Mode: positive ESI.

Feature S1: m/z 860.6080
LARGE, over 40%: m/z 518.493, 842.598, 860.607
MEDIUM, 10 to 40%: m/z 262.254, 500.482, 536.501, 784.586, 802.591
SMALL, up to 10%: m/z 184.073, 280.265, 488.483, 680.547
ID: A weak lead: Hex2Cer 34:2;O2, C46H85NO13, [M+H]+. Confidence 0.81. Retention 317 s.
Peak assignments: 262.254: C18H32N+ | 500.482: C34H62NO+ | 518.493: C34H64NO2+ | 536.501: C34H66NO3+ | 680.547: C40H74NO7+ (C6H12O6 lost) | 842.598: C46H84NO12+ (H2O lost) | 860.607: precursor

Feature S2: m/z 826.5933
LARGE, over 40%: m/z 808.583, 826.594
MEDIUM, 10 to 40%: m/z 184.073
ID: Ion C46H85NO9P+, likely [M+H]+ of C46H84NO9P; structure open. Class: Glycerophospholipids. Confidence 0.84. Retention 319 s.
Peak assignments: 184.073: C5H15NO4P+ | 808.583: C46H83NO8P+ (H2O lost) | 826.594: precursor

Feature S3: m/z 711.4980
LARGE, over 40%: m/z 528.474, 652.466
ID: Formula candidates: C37H73N2NaO7P+ (94% of fragment height). Retention 327 s.

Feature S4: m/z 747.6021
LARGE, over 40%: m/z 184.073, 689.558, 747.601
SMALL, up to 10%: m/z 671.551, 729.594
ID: Formula candidates: C41H84N2O7P+ (84% of fragment height). Retention 334 s.

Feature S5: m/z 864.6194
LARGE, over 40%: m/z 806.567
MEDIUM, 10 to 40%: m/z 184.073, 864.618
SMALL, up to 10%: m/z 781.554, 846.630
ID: A weak lead: Hex2Cer 34:1;O2, C46H87NO13, [M+H]+. The selected precursor is its M+2 isotope peak. Confidence 0.65. Retention 353 s.

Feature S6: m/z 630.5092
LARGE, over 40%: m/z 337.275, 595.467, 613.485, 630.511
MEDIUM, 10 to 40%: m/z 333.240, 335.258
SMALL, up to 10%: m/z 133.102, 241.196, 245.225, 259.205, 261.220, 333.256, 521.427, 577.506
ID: Composition C39H68NO5+; not identified further. Class: Glycerolipids. Confidence 1.00. Retention 395 s.
Peak assignments: 133.102: C10H13+ | 241.196: C18H25+ | 259.205: C18H27O+ | 261.220: C18H29O+ | 335.258: C21H35O3+ | 337.275: C21H37O3+ | 613.485: C39H65O5+ (NH3 lost) | 630.511: precursor

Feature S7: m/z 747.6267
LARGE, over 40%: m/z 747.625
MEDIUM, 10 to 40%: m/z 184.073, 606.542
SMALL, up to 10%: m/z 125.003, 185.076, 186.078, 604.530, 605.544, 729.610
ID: Probably SM 37:1;O2, C42H85N2O6P, as [M+H]+. The selected precursor is its M+2 isotope peak. Confidence 0.77. Retention 415 s.

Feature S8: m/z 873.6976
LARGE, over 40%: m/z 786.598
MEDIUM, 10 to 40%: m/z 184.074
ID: Ion C49H98N2O8P+, likely [M+NH4]+ of C49H94NO8P; structure open. Class: Glycerophospholipids. Confidence 0.86. Retention 424 s.
Peak assignments: 184.074: C5H15NO4P+ | 786.598: C44H85NO8P+ (C5H13N lost)

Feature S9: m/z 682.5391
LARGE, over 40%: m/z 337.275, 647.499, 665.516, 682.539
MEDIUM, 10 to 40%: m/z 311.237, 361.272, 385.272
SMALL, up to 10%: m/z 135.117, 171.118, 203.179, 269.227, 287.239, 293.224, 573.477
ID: Composition C43H72NO5+; not identified further. Class: Glycerolipids. Confidence 1.00. Retention 428 s.
Peak assignments: 269.227: C20H29+ | 311.237: C22H31O+ | 337.275: C21H37O3+ | 361.272: C23H37O3+ | 385.272: C25H37O3+ | 665.516: C43H69O5+ (NH3 lost) | 682.539: precursor

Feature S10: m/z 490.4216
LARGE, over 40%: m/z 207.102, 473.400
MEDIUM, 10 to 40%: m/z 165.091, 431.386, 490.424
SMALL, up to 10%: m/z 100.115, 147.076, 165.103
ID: [M+NH4]+ of C31H52O3; probably alpha-TOCHOPHERYL ACETATE, CC(=O)Oc1c(C)c(C)c2c(c1C)CCC(C)(CCCC(C)CCCC(C)CCCC(C)C)O2 or a near isomer. Class: Prenol lipids. Confidence 0.76. Retention 432 s.
Chance of each structure for C31H52O3 [M+NH4]+: alpha-TOCHOPHERYL ACETATE, CC(=O)Oc1c(C)c(C)c2c(c1C)CCC(C)(CCCC(C)CCCC(C)CCCC(C)C)O2: 0.76 | not listed: 0.24
Peak assignments: 165.091: C10H13O2+ | 207.102: C12H15O3+ | 431.386: C29H51O2+ (C2H5NO lost) | 473.400: C31H53O3+ (NH3 lost) | 490.424: precursor

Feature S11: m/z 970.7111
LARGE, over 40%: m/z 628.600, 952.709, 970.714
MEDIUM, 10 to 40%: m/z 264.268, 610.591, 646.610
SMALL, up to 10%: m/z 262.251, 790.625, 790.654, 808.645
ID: A weak lead: Hex2Cer 42:3;O2, C54H99NO13, [M+H]+. Confidence 0.58. Retention 435 s.
Peak assignments: 264.268: C18H34N+ | 610.591: C42H76NO+ | 952.709: C54H98NO12+ (H2O lost) | 970.714: precursor

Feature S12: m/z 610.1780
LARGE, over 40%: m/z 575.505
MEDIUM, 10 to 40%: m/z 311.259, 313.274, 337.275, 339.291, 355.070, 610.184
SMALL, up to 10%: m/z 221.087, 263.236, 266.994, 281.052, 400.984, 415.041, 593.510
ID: Likely siloxane background ion. Confidence 0.95. Retention 448 s.

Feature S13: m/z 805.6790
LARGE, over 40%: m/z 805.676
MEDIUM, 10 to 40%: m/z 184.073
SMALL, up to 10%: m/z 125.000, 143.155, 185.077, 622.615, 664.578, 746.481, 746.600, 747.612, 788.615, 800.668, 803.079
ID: Ion formula probably C45H94N2O7P+. Confidence 0.59. Retention 454 s.
Peak assignments: 184.073: C5H15NO4P+ | 805.676: precursor

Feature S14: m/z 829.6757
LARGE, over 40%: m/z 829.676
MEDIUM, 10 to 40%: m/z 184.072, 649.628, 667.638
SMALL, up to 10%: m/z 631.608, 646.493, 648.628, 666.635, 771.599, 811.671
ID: A weak lead: SM 42:2;O3, C47H93N2O7P, [M+H]+. Confidence 0.62. Retention 457 s.
Peak assignments: 184.072: C5H15NO4P+ | 648.628: C42H82NO3+ (C5H12NO4P lost) | 771.599: C43H84N2O7P+ (C4H10 lost) | 811.671: C47H92N2O6P+ (H2O lost) | 829.676: precursor

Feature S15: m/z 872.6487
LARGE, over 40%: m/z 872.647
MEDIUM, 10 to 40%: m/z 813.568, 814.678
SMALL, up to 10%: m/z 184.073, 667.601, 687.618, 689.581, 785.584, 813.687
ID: Composition C50H92NNaO7P+; not identified further. Retention 488 s.

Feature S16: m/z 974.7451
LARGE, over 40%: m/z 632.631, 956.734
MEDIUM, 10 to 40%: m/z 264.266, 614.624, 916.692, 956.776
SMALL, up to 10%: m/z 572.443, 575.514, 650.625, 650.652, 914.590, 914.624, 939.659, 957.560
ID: Composition C54H104NO13+; not identified further. This scan alone may not settle the call. Retention 488 s.

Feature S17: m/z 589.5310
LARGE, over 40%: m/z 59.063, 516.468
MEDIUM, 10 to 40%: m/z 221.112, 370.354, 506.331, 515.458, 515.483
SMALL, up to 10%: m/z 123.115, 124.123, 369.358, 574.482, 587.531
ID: Ion formula probably C37H69N2O3+. This ion alone may not settle the call. Retention 493 s.

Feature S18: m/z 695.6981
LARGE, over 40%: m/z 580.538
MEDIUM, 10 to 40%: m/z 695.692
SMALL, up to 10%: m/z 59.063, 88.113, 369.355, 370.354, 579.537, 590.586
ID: Likely inorganic or metal-containing ion. Confidence 0.80. Retention 496 s.

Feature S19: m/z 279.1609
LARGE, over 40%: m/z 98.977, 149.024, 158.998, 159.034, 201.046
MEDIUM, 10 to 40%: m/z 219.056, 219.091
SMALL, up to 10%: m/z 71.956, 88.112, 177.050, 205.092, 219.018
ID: Likely calcium adduct ion: CaC10H27N2O4+. Confidence 0.73. Retention 496 s.

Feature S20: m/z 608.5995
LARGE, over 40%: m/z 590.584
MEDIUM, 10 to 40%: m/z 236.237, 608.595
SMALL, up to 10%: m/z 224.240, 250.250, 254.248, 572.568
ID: Ion formula probably C39H78NO3+. This ion alone may not settle the call. Retention 497 s.

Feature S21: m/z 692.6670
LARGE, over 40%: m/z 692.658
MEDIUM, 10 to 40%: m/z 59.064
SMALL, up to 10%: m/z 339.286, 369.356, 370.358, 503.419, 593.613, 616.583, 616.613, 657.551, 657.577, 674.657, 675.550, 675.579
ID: Likely inorganic or metal-containing ion. This scan alone may not settle the call. Confidence 0.58. Retention 497 s.

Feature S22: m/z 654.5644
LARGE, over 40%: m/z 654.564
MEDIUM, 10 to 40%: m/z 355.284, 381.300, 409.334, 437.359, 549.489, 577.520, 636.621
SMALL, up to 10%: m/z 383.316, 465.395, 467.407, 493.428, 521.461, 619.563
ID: Ion formula probably C39H76NO6+. Confidence 0.83. Retention 502 s.
Peak assignments: 355.284: C21H39O4+ | 381.300: C23H41O4+ | 383.316: C23H43O4+ | 409.334: C25H45O4+ | 465.395: C29H53O4+ (C10H23NO2 lost) | 493.428: C31H57O4+ (C8H19NO2 lost) | 521.461: C36H59NO+• | 549.489: C35H65O4+ (C4H11NO2 lost) | 577.520: C37H69O4+ (C2H7NO2 lost) | 654.564: precursor

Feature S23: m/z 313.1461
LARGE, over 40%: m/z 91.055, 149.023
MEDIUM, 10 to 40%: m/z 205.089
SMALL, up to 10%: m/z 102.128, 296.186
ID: Formula candidates: C16H25O4S+ (87% of fragment height). By mass alone: 91.055 C7H7+. Retention 504 s.

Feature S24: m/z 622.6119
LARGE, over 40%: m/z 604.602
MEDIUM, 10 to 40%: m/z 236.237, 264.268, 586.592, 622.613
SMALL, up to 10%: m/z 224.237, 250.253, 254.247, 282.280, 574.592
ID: A weak lead: Cer 40:1;O2, C40H79NO3, [M+H]+. Confidence 0.56. Retention 509 s.
Peak assignments: 236.237: C16H30N+ | 254.247: C16H32NO+ | 264.268: C18H34N+ | 586.592: C40H76NO+ (2 H2O lost) | 604.602: C40H78NO2+ (H2O lost) | 622.613: precursor

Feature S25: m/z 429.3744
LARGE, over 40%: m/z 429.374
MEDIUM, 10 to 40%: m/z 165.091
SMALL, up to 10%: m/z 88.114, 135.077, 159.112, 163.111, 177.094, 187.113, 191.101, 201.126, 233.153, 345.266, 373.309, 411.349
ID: Ion formula probably C29H49O2+. This scan alone may not settle the call. Confidence 0.75. Retention 514 s.
Peak assignments: 165.091: C10H13O2+ | 187.113: C13H15O+ | 233.153: C15H21O2+ (C14H28 lost) | 373.309: C25H41O2+ (C4H8 lost) | 429.374: precursor

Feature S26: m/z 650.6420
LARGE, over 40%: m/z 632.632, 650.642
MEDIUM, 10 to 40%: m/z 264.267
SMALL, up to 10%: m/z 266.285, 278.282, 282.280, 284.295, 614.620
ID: A weak lead: Cer 42:1;O2, C42H83NO3, [M+H]+. Confidence 0.54. Retention 520 s.
Peak assignments: 284.295: C18H38NO+ | 632.632: C42H82NO2+ (H2O lost) | 650.642: precursor

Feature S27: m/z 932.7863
LARGE, over 40%: m/z 932.780
MEDIUM, 10 to 40%: m/z 603.534, 615.496, 897.752
SMALL, up to 10%: m/z 493.388, 533.420, 597.483, 613.484, 633.507, 773.631, 879.727, 881.753, 914.693, 915.708
ID: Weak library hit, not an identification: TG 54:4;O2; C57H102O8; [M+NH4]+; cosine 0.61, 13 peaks. Neutral losses: H2O + NH3 to 897.752. Retention 531 s.

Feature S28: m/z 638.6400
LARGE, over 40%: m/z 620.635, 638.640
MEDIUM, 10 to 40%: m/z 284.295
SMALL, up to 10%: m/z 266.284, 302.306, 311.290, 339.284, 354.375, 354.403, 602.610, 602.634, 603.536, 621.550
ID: Formula candidates: C41H84NO3+ (50% of fragment height). Neutral losses: H2O to 620.635. Retention 533 s.

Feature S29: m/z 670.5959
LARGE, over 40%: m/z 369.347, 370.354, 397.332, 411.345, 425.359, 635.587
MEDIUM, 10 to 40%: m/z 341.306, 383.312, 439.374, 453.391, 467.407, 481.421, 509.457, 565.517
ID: Ion formula probably C40H80NO6+. This scan alone may not settle the call. Retention 535 s.

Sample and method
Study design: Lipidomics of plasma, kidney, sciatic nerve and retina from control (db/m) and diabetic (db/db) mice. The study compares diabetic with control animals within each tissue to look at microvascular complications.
Sample metadata: run type: pooled QC
Study: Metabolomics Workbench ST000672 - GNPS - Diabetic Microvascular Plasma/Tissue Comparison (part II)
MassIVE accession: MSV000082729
